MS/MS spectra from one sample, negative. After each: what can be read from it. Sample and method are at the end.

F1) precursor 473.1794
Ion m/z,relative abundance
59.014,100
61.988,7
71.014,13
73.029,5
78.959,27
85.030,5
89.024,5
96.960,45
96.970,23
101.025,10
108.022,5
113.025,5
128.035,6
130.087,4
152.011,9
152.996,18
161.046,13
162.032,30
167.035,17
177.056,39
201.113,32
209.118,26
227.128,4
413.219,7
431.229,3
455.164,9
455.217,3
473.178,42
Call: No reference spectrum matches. No formula scored well. By mass alone: 128.035 C5H6NO3-, 113.025 C5H5O3-, 101.025 C4H5O3-, 71.014 C3H3O2-, 59.014 C2H3O2-. Energy setting: 27.5.

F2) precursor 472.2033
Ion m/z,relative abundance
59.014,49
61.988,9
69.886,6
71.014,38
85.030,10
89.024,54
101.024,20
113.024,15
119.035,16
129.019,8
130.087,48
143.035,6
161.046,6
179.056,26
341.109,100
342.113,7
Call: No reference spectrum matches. No formula scored well. By mass alone: 130.087 C6H12NO2-, 113.024 C5H5O3-, 101.024 C4H5O3-, 89.024 C3H5O3-, 85.030 C4H5O2-, 71.014 C3H3O2-, 59.014 C2H3O2-. Energy setting: 27.5.

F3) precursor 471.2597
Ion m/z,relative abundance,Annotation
59.014,100,C2H3O2-
61.988,15,
71.014,12,C3H3O2-
80.917,9,
89.025,8,C3H5O3-
113.025,8,C5H5O3-
128.920,4,
132.924,4,
203.960,7,
246.853,5,
249.186,71,C16H25O2-
250.190,8,
291.195,7,
Call: Ion formula probably C24H39O9-. Energy setting: 27.5.

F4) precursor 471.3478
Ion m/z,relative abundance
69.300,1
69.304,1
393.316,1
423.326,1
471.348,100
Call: Ion formula C30H47O4-; adduct and structure open. Energy setting: 27.5.

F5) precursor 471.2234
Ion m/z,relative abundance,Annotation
59.014,100,C2H3O2-
61.988,12,
71.014,13,C3H3O2-
73.029,5,C3H5O2-
78.959,12,
80.965,12,
85.030,8,C4H5O2-
89.025,4,C3H5O3-
99.009,8,C4H3O3-
101.025,9,C4H5O3-
113.025,5,C5H5O3-
128.036,7,
130.087,4,
135.081,4,
145.030,6,C9H5O2-
152.996,11,
161.045,14,C6H9O5-
181.123,5,C11H17O2-
191.056,3,
207.103,11,C12H15O3-
225.113,16,C12H17O4-
231.140,5,C15H19O2-
243.124,15,C12H19O5-
411.202,9,
Call: Ion formula probably C23H35O10-. Energy setting: 27.5.

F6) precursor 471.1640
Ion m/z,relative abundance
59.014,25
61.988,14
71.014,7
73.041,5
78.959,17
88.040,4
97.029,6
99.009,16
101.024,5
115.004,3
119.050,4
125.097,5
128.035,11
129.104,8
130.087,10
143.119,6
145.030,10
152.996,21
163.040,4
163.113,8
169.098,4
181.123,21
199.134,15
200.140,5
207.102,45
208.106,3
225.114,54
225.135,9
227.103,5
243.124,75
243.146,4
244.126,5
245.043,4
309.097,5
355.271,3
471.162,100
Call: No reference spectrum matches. No formula scored well. By mass alone: 143.119 C7H15N2O-, 130.087 C6H12NO2-, 129.104 C6H13N2O-, 128.035 C5H6NO3-, 101.024 C4H5O3-, 99.009 C4H3O3-, 97.029 C5H5O2-, 88.040 C3H6NO2-, 73.041 C2H5N2O-, 71.014 C3H3O2-, 59.014 C2H3O2-. Energy setting: 27.5.

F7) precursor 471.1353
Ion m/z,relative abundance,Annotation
85.030,66,C4H5O2-
129.019,100,C5H5O4-
Call: Ion formula probably C17H27O15-. Energy setting: 27.5.

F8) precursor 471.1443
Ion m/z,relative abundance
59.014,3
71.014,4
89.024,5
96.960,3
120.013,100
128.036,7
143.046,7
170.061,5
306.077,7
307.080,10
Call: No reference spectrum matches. Formula candidates: C20H27N2O9S-, score 0.75. If right, neutral C20H28N2O9S, [M-H]-. Under C20H27N2O9S-: assigned ions: 306.077 C18H12NO4-, 170.061 C11H8NO-, 143.046 C5H7N2O3-, 128.036 C5H6NO3-, 120.013 C3H6NO2S-, 89.024 C3H5O3-, 71.014 C3H3O2-. Energy setting: 27.5.

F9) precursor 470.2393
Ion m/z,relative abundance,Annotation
55.019,1,C3H3O-
57.034,1,
58.006,2,
59.014,29,C2H3O2-
61.988,5,
69.034,1,
71.014,19,C3H3O2-
72.017,1,
72.993,2,C2HO3-
73.029,3,C3H5O2-
83.014,2,C4H3O2-
85.030,9,C4H5O2-
87.009,1,C3H3O3-
89.024,13,C3H5O3-
93.035,1,
95.014,2,C5H3O2-
96.009,1,C4H2NO2-
98.025,1,C4H4NO2-
99.009,1,C4H3O3-
101.024,13,C4H5O3-
111.020,3,
113.025,6,C5H5O3-
119.035,5,C4H7O4-
130.087,4,C6H12NO2-
161.046,1,
173.045,1,C7H9O5-
191.144,2,C13H19O-
204.139,1,
218.118,1,
290.177,2,C17H24NO3-
308.187,3,C17H26NO4-
436.243,3,
453.272,1,
455.216,6,C22H33NO9-•
470.239,100,precursor
Call: Ion formula probably C23H36NO9-. Energy setting: 27.5.

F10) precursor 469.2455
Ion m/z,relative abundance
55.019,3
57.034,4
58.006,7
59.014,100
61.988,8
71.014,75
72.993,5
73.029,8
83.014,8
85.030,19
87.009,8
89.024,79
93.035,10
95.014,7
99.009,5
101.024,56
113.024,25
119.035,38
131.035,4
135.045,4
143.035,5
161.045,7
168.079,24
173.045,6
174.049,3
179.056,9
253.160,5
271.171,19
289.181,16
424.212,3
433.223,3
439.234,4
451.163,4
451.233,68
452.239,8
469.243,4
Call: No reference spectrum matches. Formula candidates: C24H37O9-, score 0.66; C25H33N4O5-, score 0.34. If right, neutral C24H38O9, [M-H]-. Under C24H37O9-: main product ions: 289.181 C18H25O3-, 271.171 C18H23O2-, 253.160 C18H21O-, 179.056 C6H11O6-, 161.045 C6H9O5-, 143.035 C6H7O4-, 135.045 C8H7O2-, 119.035 C4H7O4-, 113.024 C5H5O3-, 101.024 C4H5O3-, 99.009 C4H3O3-, 95.014 C5H3O2-, 93.035 C6H5O-, 89.024 C3H5O3-, 87.009 C3H3O3-, 85.030 C4H5O2-, 83.014 C4H3O2-, 73.029 C3H5O2-, 72.993 C2HO3-, 71.014 C3H3O2-, 59.014 C2H3O2-, 57.034 C3H5O-. Energy setting: 27.5.

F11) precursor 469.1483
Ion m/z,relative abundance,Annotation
59.014,5,C2H3O2-
61.988,9,
69.035,2,
71.014,4,C3H3O2-
71.050,3,C4H7O-
78.959,58,O3P-
93.035,3,C6H5O-
96.970,5,H2O4P-
119.050,10,C8H7O-
130.087,3,
152.996,42,C3H6O5P-
153.128,3,C10H17O-
163.040,8,C9H7O3-
171.006,11,C3H8O6P-
173.045,8,C7H9O5-
179.108,4,C11H15O2-
191.056,4,C7H11O6-
197.118,67,C11H17O3-
198.122,4,
241.108,36,C12H17O5-
242.111,3,
251.075,3,
377.100,4,
469.148,100,precursor
Call: Ion formula probably C18H30O12P-. Energy setting: 27.5.

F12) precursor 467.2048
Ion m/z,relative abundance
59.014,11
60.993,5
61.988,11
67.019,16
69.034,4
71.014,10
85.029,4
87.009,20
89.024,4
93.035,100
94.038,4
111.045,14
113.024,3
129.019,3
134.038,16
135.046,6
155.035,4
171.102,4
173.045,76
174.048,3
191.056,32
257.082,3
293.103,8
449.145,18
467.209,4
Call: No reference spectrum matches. No formula scored well. By mass alone: 111.045 C6H7O2-, 93.035 C6H5O-, 87.009 C3H3O3-, 71.014 C3H3O2-, 67.019 C4H3O-, 59.014 C2H3O2-. Energy setting: 27.5.

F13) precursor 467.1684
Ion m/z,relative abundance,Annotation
57.035,46,C3H5O-
59.014,33,C2H3O2-
61.988,20,
67.019,5,C4H3O-
71.014,13,C3H3O2-
85.030,5,C4H5O2-
87.009,6,C3H3O3-
89.024,6,C3H5O3-
93.035,24,C6H5O-
99.045,18,C5H7O2-
101.024,15,C4H5O3-
111.045,5,C6H7O2-
125.025,9,C6H5O3-
145.077,4,C9H9N2-
160.064,19,C9H8N2O-•
161.046,15,C6H9O5-
161.072,50,C9H9N2O-
171.103,4,C9H15O3-
173.046,42,C7H9O5-
175.088,38,C10H11N2O-
187.087,7,C11H11N2O-
189.067,89,C10H9N2O2-
190.070,5,
191.056,58,C7H11O6-
201.103,8,C12H13N2O-
203.083,42,C11H11N2O2-
203.119,9,C12H15N2O-
229.098,22,C13H13N2O2-
257.082,5,C15H13O4-
275.092,6,
305.114,69,C15H17N2O5-
306.120,7,
323.125,100,
324.129,9,
365.135,13,C14H23NO10-•
449.146,9,
Call: Ion formula probably C21H27N2O10-. Energy setting: 27.5.

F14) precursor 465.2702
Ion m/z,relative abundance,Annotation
55.019,2,C3H3O-
57.035,2,C3H5O-
58.006,1,
59.014,16,C2H3O2-
61.988,3,
71.014,13,C3H3O2-
72.993,1,C2HO3-
73.029,5,C3H5O2-
83.014,4,C4H3O2-
85.029,8,C4H5O2-
86.001,1,
87.009,2,C3H3O3-
89.024,2,C3H5O3-
95.014,1,C5H3O2-
97.029,1,
99.009,2,C4H3O3-
99.082,1,C6H11O-
101.024,13,C4H5O3-
111.009,2,C5H3O3-
113.024,5,C5H5O3-
129.020,1,
129.092,2,C7H13O2-
143.107,1,C8H15O2-
159.029,1,
161.045,1,C6H9O5-
173.045,1,C7H9O5-
191.056,1,C7H11O6-
257.212,1,
285.207,5,
303.218,4,C16H31O5-
429.250,1,C22H37O8- (2 H2O lost)
447.259,17,
448.262,2,
463.255,1,
465.270,100,precursor
Call: Ion formula C22H41O10-; adduct and structure open. Energy setting: 27.5.

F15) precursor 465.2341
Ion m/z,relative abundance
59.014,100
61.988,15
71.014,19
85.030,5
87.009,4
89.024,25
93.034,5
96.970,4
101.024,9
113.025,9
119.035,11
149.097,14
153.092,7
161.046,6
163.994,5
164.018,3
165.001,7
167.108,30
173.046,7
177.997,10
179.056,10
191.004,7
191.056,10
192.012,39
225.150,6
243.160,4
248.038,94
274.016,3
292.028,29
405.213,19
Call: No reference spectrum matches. No formula scored well. Losses from the precursor: C2H4O2 to 405.213. By mass alone: 113.025 C5H5O3-, 101.024 C4H5O3-, 89.024 C3H5O3-, 85.030 C4H5O2-, 71.014 C3H3O2-, 59.014 C2H3O2-. Energy setting: 27.5.

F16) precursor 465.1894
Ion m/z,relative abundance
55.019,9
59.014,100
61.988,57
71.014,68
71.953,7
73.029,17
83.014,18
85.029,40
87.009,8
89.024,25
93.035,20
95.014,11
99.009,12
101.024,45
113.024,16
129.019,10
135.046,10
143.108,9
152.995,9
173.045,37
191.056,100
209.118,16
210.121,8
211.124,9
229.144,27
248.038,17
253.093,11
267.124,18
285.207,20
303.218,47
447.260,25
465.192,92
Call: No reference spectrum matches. No formula scored well. By mass alone: 143.108 C8H15O2-, 113.024 C5H5O3-, 101.024 C4H5O3-, 99.009 C4H3O3-, 95.014 C5H3O2-, 93.035 C6H5O-, 89.024 C3H5O3-, 87.009 C3H3O3-, 85.029 C4H5O2-, 83.014 C4H3O2-, 73.029 C3H5O2-, 71.014 C3H3O2-, 59.014 C2H3O2-, 55.019 C3H3O-. Energy setting: 27.5.

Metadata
Species named by the depositors: Lycium chinense
Acquired on: Q Exactive
Title: Reference metabolome of Lycium chinense, several tissues, redundant spectra removed
